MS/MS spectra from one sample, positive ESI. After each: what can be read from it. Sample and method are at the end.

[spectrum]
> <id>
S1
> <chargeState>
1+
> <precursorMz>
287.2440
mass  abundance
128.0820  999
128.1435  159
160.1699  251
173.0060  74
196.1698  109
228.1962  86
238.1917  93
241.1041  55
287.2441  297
Small ions: 160.1699 C9H22NO+, 128.1435 C8H18N+. Retention time: 6.0 min.

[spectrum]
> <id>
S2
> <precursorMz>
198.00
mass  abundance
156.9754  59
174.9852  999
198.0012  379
Reads as inorganic or metal-containing ion. (p = 0.80). Retention time: 6.1 min.

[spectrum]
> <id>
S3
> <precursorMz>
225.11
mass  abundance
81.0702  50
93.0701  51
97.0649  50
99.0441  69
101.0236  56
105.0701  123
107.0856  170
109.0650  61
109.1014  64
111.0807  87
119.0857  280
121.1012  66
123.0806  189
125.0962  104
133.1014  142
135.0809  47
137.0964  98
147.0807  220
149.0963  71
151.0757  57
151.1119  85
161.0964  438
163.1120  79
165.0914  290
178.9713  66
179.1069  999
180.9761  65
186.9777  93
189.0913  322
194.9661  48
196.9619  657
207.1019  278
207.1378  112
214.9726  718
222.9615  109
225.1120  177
Small ions: 111.0807 C7H11O+, 109.1014 C8H13+, 101.0236 C4H5O3+. Retention time: 5.5 min.

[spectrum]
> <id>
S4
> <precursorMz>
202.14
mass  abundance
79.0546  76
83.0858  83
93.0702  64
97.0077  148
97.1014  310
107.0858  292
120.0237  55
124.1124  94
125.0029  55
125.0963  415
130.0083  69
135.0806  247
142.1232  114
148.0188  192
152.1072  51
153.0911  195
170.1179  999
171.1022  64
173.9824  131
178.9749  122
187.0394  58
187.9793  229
No confident match or formula. Retention time: 5.6 min.

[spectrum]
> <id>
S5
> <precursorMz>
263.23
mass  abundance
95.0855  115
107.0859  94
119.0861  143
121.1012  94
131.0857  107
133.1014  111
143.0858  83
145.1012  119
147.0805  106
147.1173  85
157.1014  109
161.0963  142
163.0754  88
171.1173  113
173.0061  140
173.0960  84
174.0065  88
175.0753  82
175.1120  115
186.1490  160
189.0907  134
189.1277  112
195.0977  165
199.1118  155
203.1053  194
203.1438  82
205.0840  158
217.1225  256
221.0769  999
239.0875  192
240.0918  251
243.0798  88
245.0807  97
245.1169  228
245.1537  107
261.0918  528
No annotation. Retention time: 5.8 min.

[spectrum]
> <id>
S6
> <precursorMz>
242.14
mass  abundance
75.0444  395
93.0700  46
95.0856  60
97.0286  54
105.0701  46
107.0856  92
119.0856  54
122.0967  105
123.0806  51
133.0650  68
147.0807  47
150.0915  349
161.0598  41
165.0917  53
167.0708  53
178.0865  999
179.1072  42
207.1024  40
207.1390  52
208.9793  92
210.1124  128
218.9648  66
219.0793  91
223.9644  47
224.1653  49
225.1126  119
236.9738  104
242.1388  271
Small ions: 122.0967 C8H12N+, 119.0856 C9H11+, 107.0856 C8H11+, 97.0286 C5H5O2+, 95.0856 C7H11+, 75.0444 C3H7O2+. Retention time: 5.7 min.

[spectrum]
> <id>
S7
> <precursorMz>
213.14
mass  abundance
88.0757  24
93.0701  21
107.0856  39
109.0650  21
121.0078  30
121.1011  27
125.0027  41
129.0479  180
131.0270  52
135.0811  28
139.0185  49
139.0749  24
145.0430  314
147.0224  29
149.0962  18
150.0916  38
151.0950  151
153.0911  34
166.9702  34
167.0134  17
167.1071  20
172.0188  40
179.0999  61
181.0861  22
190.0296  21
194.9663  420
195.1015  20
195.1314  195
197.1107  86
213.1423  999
Small ions: 121.1011 C9H13+, 107.0856 C8H11+. Retention time: 5.9 min.

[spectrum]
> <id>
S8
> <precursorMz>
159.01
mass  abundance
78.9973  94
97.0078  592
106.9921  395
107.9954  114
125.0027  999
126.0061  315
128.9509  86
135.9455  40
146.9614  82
Likely calcium adduct ion: CaC6H5N3+. (p = 0.62). Retention time: 5.5 min.

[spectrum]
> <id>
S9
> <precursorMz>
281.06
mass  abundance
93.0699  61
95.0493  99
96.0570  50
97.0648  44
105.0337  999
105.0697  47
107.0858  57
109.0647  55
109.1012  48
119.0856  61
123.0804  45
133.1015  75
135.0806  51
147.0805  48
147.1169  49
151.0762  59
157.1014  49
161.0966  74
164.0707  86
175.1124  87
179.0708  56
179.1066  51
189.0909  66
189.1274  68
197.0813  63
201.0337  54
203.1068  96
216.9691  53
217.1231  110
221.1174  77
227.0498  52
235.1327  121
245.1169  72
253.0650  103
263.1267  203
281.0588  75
Small ions: 151.0762 C9H11O2+, 133.1015 C10H13+, 119.0856 C9H11+, 107.0858 C8H11+, 93.0699 C7H9+. Retention time: 5.7 min.

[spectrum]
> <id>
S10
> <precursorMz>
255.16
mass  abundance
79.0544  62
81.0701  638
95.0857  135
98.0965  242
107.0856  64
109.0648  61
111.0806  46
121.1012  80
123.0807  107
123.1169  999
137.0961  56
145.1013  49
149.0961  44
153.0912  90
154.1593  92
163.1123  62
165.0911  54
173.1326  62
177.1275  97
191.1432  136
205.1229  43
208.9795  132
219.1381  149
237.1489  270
Small ions: 163.1123 C11H15O+, 123.1169 C9H15+, 123.0807 C8H11O+, 121.1012 C9H13+, 107.0856 C8H11+, 98.0965 C6H12N+, 95.0857 C7H11+, 81.0701 C6H9+, 79.0544 C6H7+. Retention time: 5.9 min.

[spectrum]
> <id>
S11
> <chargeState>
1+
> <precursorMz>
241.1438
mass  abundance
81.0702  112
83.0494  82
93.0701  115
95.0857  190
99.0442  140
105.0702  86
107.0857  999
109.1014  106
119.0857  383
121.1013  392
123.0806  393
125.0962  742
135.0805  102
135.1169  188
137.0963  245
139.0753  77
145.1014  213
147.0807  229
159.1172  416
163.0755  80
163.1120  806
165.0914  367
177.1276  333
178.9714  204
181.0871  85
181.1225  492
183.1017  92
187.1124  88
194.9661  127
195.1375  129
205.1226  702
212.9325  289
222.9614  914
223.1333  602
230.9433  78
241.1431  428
Small ions: 135.1169 C10H15+, 121.1013 C9H13+, 119.0857 C9H11+, 109.1014 C8H13+, 107.0857 C8H11+, 105.0702 C8H9+, 95.0857 C7H11+, 93.0701 C7H9+, 83.0494 C5H7O+, 81.0702 C6H9+. Retention time: 5.6 min.

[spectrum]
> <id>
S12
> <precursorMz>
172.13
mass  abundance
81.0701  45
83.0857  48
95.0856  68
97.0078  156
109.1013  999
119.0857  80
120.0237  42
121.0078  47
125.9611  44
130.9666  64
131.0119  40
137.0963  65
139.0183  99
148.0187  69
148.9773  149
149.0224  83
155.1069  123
Unknown. Retention time: 5.8 min.

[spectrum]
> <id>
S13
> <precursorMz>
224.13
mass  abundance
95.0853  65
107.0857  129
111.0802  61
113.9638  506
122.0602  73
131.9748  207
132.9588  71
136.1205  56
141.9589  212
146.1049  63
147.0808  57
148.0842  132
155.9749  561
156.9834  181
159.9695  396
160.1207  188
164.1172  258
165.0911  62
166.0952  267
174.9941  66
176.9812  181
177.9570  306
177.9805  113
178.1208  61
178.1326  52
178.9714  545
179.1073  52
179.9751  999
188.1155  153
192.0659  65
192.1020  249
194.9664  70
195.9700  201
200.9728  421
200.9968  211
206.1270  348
Small ions: 107.0857 C8H11+. Retention time: 5.6 min.

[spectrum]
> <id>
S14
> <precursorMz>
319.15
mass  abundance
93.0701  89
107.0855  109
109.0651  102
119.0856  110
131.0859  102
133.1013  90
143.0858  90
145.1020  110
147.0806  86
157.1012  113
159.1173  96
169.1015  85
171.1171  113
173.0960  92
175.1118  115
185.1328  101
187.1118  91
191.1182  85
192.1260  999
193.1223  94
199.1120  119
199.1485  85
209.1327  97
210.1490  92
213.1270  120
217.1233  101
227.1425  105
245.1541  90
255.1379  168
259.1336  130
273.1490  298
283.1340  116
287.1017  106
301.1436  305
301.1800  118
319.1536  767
Small ions: 169.1015 C13H13+, 157.1012 C12H13+, 145.1020 C11H13+, 143.0858 C11H11+, 133.1013 C10H13+, 131.0859 C10H11+, 119.0856 C9H11+, 109.0651 C7H9O+, 107.0855 C8H11+, 93.0701 C7H9+. Retention time: 6.0 min.

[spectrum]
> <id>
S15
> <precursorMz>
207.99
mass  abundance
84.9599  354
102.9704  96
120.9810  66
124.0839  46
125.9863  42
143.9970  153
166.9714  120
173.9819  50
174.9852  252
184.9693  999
Reads as inorganic or metal-containing ion. (p = 0.80). Retention time: 6.1 min.

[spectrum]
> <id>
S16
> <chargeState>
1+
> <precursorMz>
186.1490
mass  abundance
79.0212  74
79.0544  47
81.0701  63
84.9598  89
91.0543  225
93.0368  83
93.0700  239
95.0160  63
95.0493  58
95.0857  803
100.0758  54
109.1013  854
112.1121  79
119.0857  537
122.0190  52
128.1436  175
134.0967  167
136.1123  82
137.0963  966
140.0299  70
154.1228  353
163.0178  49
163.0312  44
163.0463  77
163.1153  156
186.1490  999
Small ions: 128.1436 C8H18N+, 112.1121 C7H14N+, 109.1013 C8H13+, 95.0857 C7H11+, 81.0701 C6H9+. Retention time: 5.8 min.

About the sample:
Species named by the depositors: Pseudonitzschia
Acquired on: Q-Exactive
Preparation in this study: Solid phase extraction (PPL) of water, eluted with methanol; reverse phase C18 LC-MS, Q Exactive, positive electrospray.
Sample: setting: coastal seawater site; extract: unfiltered; material: coastal seawater dissolved organic matter
Dataset: Pseudonitzschia Metabolomes
